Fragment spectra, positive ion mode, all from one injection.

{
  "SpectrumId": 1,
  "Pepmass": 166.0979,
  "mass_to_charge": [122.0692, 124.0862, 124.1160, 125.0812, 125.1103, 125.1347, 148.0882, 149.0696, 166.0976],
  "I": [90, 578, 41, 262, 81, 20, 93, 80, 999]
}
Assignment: Tentative composition C8H12N3O+. A better scan would help confirm this. RT = 559 s

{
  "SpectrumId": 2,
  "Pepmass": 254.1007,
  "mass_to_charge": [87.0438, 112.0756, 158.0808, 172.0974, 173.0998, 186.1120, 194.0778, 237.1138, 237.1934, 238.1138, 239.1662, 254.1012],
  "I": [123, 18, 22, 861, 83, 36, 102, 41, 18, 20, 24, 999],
  "ann": ["C4H7O2+", "", "", "C8H14NO3+", "", "C9H16NO3+", "C8H13NNaO3+", "", "", "", "", "precursor"]
}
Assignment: Tentatively 2-[acetyl(2-acetyloxyethyl)amino]ethyl acetate, CC(=O)OCCN(CCOC(C)=O)C(C)=O (C10H17NO5, [M+Na]+). Confidence 0.54. RT = 561 s.
Possible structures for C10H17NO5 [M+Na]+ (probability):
2-[acetyl(2-acetyloxyethyl)amino]ethyl acetate, CC(=O)OCCN(CCOC(C)=O)C(C)=O 0.54
none of these 0.46

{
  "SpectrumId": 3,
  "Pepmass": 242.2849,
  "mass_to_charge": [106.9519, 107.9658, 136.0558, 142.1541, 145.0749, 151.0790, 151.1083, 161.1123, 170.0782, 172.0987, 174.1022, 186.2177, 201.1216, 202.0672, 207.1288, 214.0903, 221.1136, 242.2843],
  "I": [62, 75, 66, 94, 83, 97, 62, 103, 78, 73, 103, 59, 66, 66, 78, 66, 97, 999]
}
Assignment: Tentative composition C16H36N+. RT = 568 s

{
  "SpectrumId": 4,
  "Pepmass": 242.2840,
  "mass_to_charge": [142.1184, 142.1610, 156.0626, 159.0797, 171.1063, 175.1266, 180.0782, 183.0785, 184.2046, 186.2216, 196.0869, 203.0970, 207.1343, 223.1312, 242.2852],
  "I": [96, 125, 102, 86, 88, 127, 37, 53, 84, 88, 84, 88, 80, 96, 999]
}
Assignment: Tentative composition C16H36N+. RT = 577 s

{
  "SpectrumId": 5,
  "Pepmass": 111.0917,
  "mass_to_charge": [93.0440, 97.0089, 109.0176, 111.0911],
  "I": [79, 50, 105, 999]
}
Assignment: Tentative composition C6H11N2+. RT = 581 s

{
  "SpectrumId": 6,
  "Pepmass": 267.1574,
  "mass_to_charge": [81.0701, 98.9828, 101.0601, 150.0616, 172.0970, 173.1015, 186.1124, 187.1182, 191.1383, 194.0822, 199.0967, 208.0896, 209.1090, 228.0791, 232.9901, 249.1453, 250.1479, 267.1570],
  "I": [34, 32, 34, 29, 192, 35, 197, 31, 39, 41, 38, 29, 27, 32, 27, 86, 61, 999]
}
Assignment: Tentative composition C15H23O4+. This spectrum alone may not be enough to confirm it. RT = 583 s

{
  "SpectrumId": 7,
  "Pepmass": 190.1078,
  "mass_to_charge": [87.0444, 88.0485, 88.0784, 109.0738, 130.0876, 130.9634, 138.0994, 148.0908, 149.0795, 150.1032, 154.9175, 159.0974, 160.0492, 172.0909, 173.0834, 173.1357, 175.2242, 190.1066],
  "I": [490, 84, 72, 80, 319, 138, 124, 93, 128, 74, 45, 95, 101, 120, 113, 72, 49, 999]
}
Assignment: Tentative composition C8H16NO4+. RT = 585 s

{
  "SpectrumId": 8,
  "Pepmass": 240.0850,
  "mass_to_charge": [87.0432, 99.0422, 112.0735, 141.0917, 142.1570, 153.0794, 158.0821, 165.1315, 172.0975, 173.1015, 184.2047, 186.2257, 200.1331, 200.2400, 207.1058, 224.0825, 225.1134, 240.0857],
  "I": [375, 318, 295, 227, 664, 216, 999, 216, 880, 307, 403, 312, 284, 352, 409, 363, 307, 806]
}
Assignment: Small ions: 172.0975 C8H14NO3+, 141.0917 C8H13O2+, 87.0432 C4H7O2+. No confident formula. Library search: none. RT = 593 s

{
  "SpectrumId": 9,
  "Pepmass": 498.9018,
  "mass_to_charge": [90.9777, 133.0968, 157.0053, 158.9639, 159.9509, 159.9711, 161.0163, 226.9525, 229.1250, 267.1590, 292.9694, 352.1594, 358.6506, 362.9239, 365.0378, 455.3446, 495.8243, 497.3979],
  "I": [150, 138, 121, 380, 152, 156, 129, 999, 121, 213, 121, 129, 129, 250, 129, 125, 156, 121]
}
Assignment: Small ions: 133.0968 C5H13N2O2+. No confident formula. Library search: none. RT = 596 s

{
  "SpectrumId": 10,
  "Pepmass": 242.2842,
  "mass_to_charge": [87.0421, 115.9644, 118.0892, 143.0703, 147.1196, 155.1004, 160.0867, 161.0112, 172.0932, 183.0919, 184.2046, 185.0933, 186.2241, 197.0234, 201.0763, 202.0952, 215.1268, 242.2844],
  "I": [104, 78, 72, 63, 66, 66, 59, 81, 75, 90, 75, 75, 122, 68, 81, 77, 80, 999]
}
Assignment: Tentative composition C16H36N+. RT = 597 s

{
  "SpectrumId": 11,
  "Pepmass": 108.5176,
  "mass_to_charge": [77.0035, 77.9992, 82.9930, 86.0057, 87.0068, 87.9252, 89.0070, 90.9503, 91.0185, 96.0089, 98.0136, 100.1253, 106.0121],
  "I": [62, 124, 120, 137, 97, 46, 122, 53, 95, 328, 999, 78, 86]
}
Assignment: No confident formula. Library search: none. RT = 599 s

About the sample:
Species: Homo sapiens
Instrument: maXis
Material: house floor surface swab
Study: Amazon urbanization skin and environmental samples
Tags: Amazon, skin, environment, urbanization
MassIVE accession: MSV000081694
